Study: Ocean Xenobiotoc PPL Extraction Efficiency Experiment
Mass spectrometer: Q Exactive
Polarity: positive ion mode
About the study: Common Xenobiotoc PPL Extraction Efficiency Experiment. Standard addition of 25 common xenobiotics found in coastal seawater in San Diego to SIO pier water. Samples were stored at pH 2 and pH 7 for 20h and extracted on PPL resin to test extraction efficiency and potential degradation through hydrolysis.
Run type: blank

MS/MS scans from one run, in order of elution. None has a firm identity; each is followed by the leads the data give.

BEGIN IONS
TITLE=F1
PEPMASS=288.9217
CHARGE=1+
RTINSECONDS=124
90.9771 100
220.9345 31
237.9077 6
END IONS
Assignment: Likely inorganic or metal-containing ion. Confidence 0.80.

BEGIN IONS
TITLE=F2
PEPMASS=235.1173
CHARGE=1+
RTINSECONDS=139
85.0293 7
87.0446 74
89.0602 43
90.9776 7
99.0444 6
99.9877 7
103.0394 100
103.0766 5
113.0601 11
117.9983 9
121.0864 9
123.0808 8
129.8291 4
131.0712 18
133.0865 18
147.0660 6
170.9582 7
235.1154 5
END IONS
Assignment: Ion C10H19O6+, likely [M+H]+ of C10H18O6; structure open. Confidence 0.70.
Fragment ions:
- 85.0293: C4H5O2+ (loss of C6H14O4)
- 87.0446: C4H7O2+ (loss of C6H12O4)
- 89.0602: C4H9O2+ (loss of C6H10O4)
- 99.0444: C5H7O2+ (loss of C5H12O4)
- 103.0394: C4H7O3+ (loss of C6H12O3)
- 103.0766: C5H11O2+ (loss of C5H8O4)
- 113.0601: C6H9O2+ (loss of C4H10O4)
- 121.0864: C5H13O3+ (loss of C5H6O3)
- 131.0712: C6H11O3+ (loss of C4H8O3)
- 133.0865: C6H13O3+ (loss of C4H6O3)
- 147.0660: C6H11O4+ (loss of C4H8O2)
Candidates, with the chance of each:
- O=C1COCCOCCOCCOCCO1 as [M+H]+ (in silico), p=0.12
- O=C(CO)OCCOCCOCCOCCO as [M+H-H2O]+, p=0.05
- not listed, p=0.83

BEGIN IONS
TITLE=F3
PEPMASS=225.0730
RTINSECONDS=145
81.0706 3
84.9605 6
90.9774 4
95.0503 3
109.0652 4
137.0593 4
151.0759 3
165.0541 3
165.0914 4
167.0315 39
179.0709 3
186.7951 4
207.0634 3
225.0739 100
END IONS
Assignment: Ion C9H14NaO5+, likely [M+Na]+ of C9H14O5; structure open. Confidence 0.70.
Fragment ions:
- 81.0706: C6H9+ (loss of C3H5NaO5)
- 95.0503: C6H7O+ (loss of C3H7NaO4)
- 109.0652: C7H9O+ (loss of C2H5NaO4)
- 137.0593: C8H9O2+ (loss of CH5NaO3)
- 151.0759: C9H11O2+ (loss of H3NaO3)
- 165.0541: C9H9O3+ (loss of H5NaO2)
- 167.0315: C6H8NaO4+ (loss of C3H6O)
- 207.0634: C9H12NaO4+ (loss of H2O)
- 225.0739: C9H14NaO5+ precursor

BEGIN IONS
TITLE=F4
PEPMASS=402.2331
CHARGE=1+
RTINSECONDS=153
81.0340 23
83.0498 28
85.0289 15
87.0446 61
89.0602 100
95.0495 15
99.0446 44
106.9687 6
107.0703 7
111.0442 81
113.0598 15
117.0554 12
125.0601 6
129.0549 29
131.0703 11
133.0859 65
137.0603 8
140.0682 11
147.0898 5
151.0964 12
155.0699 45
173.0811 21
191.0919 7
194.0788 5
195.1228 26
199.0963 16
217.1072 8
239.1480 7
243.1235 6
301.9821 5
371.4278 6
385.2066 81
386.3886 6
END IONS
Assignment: Ion formula probably C16H36NO10+. Confidence 0.58.
Fragment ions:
- 81.0340: C5H5O+
- 83.0498: C5H7O+
- 85.0289: C4H5O2+
- 87.0446: C4H7O2+
- 89.0602: C4H9O2+
- 95.0495: C6H7O+
- 99.0446: C5H7O2+
- 107.0703: C4H11O3+
- 111.0442: C6H7O2+
- 113.0598: C6H9O2+
- 117.0554: C5H9O3+
- 125.0601: C7H9O2+
- 129.0549: C6H9O3+
- 131.0703: C6H11O3+
- 133.0859: C6H13O3+
- 137.0603: C8H9O2+
- 151.0964: C6H15O4+
- 155.0699: C8H11O3+
- 173.0811: C8H13O4+
- 191.0919: C8H15O5+
- 195.1228: C8H19O5+
- 199.0963: C10H15O4+
- 217.1072: C10H17O5+ (loss of C6H19NO5)
- 385.2066: C16H33O10+ (loss of NH3)

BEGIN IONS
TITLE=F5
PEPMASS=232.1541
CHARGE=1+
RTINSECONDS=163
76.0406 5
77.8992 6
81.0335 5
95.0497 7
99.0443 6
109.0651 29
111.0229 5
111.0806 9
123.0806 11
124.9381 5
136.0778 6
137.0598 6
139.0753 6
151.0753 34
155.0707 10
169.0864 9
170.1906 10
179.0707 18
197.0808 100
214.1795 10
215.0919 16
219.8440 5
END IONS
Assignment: Ion C11H22NO4+, likely [M+NH4]+ of C11H18O4; structure open.

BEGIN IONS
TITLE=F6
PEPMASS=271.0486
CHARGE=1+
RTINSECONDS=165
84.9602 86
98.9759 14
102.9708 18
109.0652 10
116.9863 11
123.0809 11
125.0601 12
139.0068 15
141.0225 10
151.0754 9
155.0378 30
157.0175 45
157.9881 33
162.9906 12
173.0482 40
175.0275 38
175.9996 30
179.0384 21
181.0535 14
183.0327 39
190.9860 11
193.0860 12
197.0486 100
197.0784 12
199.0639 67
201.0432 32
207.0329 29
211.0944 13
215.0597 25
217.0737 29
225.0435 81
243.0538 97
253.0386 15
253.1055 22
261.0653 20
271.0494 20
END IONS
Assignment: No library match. No formula scored well. Neutral losses: CO to 243.0538, CH2O2 to 225.0435, CH2O2 + H2O to 207.0329, C2H2O3 to 197.0486. Low-mass fragments fit 125.0601 C7H9O2+, 109.0652 C7H9O+.

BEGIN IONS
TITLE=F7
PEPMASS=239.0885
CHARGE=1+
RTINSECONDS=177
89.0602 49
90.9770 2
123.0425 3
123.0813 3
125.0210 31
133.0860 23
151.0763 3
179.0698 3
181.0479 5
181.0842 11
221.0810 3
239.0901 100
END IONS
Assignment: Ion C10H16NaO5+, likely [M+Na]+ of C10H16O5; structure open. Confidence 0.86.
Fragment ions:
- 89.0602: C4H9O2+ (loss of C6H7NaO3)
- 123.0425: C5H8NaO2+ (loss of C5H8O3)
- 125.0210: C4H6NaO3+ (loss of C6H10O2)
- 133.0860: C6H13O3+ (loss of C4H3NaO2)
- 151.0763: C9H11O2+ (loss of CH5NaO3)
- 179.0698: C10H11O3+ (loss of H5NaO2)
- 181.0479: C7H10NaO4+ (loss of C3H6O)
- 181.0842: C8H14NaO3+ (loss of C2H2O2)
- 239.0901: C10H16NaO5+ precursor

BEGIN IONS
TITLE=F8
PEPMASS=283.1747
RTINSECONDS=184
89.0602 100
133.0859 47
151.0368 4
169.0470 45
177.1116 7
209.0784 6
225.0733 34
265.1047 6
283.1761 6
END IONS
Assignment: Tentatively Hexaethylene glycol, OCCOCCOCCOCCOCCOCCO (C12H26O7, [M+H]+). Confidence 0.61.
Fragment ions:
- 89.0602: C4H9O2+ (loss of C8H18O5)
- 133.0859: C6H13O3+ (loss of C6H14O4)
- 177.1116: C8H17O4+ (loss of C4H10O3)
- 283.1761: C12H27O7+ precursor
Candidates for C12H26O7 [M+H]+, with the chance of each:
- Hexaethylene glycol, OCCOCCOCCOCCOCCOCCO, p=0.61
- not listed, p=0.39

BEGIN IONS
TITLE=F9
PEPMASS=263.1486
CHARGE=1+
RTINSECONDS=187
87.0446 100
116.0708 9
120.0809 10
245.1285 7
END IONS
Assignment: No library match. Ranked ion formulas (unconfirmed): C12H23O6+, score 0.73. The first would be C12H22O6 as [M+H]+. Low-mass fragments fit 87.0446 C4H7O2+.

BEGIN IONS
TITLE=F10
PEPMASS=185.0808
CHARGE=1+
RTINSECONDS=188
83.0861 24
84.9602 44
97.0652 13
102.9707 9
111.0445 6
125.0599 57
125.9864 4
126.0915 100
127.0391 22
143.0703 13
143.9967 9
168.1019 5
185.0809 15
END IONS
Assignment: Ion formula probably C9H13O4+.

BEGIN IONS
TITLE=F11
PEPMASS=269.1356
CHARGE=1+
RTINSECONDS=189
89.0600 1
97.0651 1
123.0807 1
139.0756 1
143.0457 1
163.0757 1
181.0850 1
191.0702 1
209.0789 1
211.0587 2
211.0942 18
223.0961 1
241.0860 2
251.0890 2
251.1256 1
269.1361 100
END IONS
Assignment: Ion C12H22NaO5+, likely [M+Na]+ of C12H22O5; structure open. Confidence 0.83.
Fragment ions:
- 89.0600: C4H9O2+ (loss of C8H13NaO3)
- 97.0651: C6H9O+ (loss of C6H13NaO4)
- 139.0756: C8H11O2+ (loss of C4H11NaO3)
- 163.0757: C10H11O2+ (loss of C2H11NaO3)
- 181.0850: C8H14NaO3+ (loss of C4H8O2)
- 209.0789: C9H14NaO4+ (loss of C3H8O)
- 211.0587: C8H12NaO5+ (loss of C4H10)
- 211.0942: C9H16NaO4+ (loss of C3H6O)
- 251.1256: C12H20NaO4+ (loss of H2O)
- 269.1361: C12H22NaO5+ precursor

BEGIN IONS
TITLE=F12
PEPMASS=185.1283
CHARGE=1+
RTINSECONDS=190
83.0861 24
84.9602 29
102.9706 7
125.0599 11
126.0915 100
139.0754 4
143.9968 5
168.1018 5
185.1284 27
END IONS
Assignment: Ion formula probably C9H17N2O2+. This spectrum alone may not be enough to confirm it. Confidence 0.62.
Fragment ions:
- 83.0861: C6H11+ (loss of C3H6N2O2)
- 125.0599: C7H9O2+ (loss of C2H8N2)
- 126.0915: C7H12NO+ (loss of C2H5NO)
- 139.0754: C8H11O2+ (loss of CH6N2)
- 168.1018: C9H14NO2+ (loss of NH3)
- 185.1284: C9H17N2O2+ precursor

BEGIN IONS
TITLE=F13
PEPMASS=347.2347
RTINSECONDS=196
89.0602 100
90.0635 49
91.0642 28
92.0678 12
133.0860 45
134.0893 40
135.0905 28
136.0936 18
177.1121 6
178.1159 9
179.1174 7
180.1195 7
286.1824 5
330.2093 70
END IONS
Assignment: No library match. No formula scored well. Neutral losses: NH3 to 330.2093. Low-mass fragments fit 133.0860 C6H13O3+, 89.0602 C4H9O2+. Possible markers: 133.0860 (polyethylene glycol unit), 89.0602 (polyethylene glycol unit).

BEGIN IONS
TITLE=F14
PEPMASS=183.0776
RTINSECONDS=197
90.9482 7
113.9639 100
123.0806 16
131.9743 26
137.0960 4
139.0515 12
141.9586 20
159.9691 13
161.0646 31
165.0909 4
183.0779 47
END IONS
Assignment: Ion formula probably C6H16O4P+. This spectrum alone may not be enough to confirm it. Much of the strong signal is not assigned to this ion.

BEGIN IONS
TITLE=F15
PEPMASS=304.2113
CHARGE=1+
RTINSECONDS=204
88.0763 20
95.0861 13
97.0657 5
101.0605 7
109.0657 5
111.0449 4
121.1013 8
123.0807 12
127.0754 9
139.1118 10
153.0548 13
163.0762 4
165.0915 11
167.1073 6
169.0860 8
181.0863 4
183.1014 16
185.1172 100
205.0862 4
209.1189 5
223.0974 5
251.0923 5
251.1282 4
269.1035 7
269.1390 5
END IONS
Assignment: Ion formula probably C15H30NO5+. Confidence 0.58.
Fragment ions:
- 88.0763: C4H10NO+
- 95.0861: C7H11+
- 97.0657: C6H9O+
- 101.0605: C5H9O2+
- 109.0657: C7H9O+ (loss of C8H21NO4)
- 111.0449: C6H7O2+ (loss of C9H23NO3)
- 121.1013: C9H13+ (loss of C6H17NO5)
- 127.0754: C7H11O2+ (loss of C8H19NO3)
- 139.1118: C9H15O+ (loss of C6H15NO4)
- 153.0548: C8H9O3+ (loss of C7H21NO2)
- 163.0762: C10H11O2+ (loss of C5H19NO3)
- 165.0915: C10H13O2+ (loss of C5H17NO3)
- 167.1073: C10H15O2+ (loss of C5H15NO3)
- 185.1172: C10H17O3+ (loss of C5H13NO2)

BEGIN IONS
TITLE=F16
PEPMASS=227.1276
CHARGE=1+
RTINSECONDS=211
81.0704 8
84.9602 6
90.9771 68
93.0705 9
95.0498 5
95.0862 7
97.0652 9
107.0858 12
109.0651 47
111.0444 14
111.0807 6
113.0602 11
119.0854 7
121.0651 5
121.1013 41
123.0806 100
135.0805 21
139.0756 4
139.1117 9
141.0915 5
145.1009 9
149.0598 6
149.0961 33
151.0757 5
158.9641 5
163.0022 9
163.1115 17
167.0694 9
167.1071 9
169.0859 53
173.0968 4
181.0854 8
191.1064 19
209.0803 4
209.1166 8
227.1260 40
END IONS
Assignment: Ion C12H19O4+, likely [M+H]+ of C12H18O4; structure open. Confidence 0.82.
Fragment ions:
- 81.0704: C6H9+ (loss of C6H10O4)
- 93.0705: C7H9+ (loss of C5H10O4)
- 95.0498: C6H7O+ (loss of C6H12O3)
- 95.0862: C7H11+ (loss of C5H8O4)
- 97.0652: C6H9O+ (loss of C6H10O3)
- 107.0858: C8H11+ (loss of C4H8O4)
- 109.0651: C7H9O+ (loss of C5H10O3)
- 111.0444: C6H7O2+ (loss of C6H12O2)
- 111.0807: C7H11O+ (loss of C5H8O3)
- 113.0602: C6H9O2+ (loss of C6H10O2)
- 119.0854: C9H11+ (loss of C3H8O4)
- 121.0651: C8H9O+ (loss of C4H10O3)
- 121.1013: C9H13+ (loss of C3H6O4)
- 135.0805: C9H11O+ (loss of C3H8O3)
- 139.0756: C8H11O2+ (loss of C4H8O2)
- 139.1117: C9H15O+ (loss of C3H4O3)
- 141.0915: C8H13O2+ (loss of C4H6O2)
- 145.1009: C11H13+ (loss of CH6O4)
- 149.0598: C9H9O2+ (loss of C3H10O2)
- 149.0961: C10H13O+ (loss of C2H6O3)
- 151.0757: C9H11O2+ (loss of C3H8O2)
- 163.1115: C11H15O+ (loss of CH2O2 + H2O)
- 167.1071: C10H15O2+ (loss of C2H4O2)
- 169.0859: C9H13O3+ (loss of C3H6O)
- 173.0968: C12H13O+ (loss of 3 H2O)
- 181.0854: C10H13O3+ (loss of C2H6O)
- 191.1064: C12H15O2+ (loss of 2 H2O)
- 227.1260: C12H19O4+ precursor
